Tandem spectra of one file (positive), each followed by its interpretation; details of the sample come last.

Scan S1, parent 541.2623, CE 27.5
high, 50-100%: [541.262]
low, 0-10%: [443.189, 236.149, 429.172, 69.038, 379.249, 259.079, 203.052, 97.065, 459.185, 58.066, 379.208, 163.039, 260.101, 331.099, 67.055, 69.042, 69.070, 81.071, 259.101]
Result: Ion formula probably C25H42NaO11+. This spectrum alone may not be enough to confirm it.

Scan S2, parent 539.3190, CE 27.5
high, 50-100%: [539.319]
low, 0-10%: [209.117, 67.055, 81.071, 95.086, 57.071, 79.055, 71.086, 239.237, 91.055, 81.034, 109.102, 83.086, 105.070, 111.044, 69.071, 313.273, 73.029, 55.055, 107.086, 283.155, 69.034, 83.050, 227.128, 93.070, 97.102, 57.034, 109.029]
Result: By mass alone: 111.044 C6H7O2+, 109.102 C8H13+, 109.029 C6H5O2+, 107.086 C8H11+, 105.070 C8H9+, 97.102 C7H13+, 95.086 C7H11+, 93.070 C7H9+, 91.055 C7H7+, 83.086 C6H11+, 83.050 C5H7O+, 81.071 C6H9+, 81.034 C5H5O+, 79.055 C6H7+, 69.071 C5H9+. Often a marker: 91.055 (benzyl or tropylium); isomers are possible. No formula scored well. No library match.

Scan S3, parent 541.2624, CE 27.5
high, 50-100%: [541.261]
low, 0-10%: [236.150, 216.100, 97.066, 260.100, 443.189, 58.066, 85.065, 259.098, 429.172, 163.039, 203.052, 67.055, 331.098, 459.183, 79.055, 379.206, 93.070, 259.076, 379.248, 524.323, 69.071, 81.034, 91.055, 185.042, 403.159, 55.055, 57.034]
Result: C25H42NaO11+; most likely C25H42O11 as [M+Na]+. No structure assigned. Confidence 0.82.
Fragment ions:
  55.055: C4H7+
  57.034: C3H5O+
  67.055: C5H7+
  69.071: C5H9+
  79.055: C6H7+
  81.034: C5H5O+
  85.065: C5H9O+
  91.055: C7H7+
  93.070: C7H9+
  97.066: C6H9O+
  163.039: C9H7O3+
  185.042: C6H10NaO5+
  203.052: C6H12NaO6+
  259.076: C18H11O2+
  259.098: C15H15O4+
  403.159: C16H28NaO10+
  443.189: C19H32NaO10+ loss of C6H10O
  541.261: C25H42NaO11+ precursor

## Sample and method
Species named by the depositors: Lygodium japonicum
Mass spectrometer: Q Exactive
Project: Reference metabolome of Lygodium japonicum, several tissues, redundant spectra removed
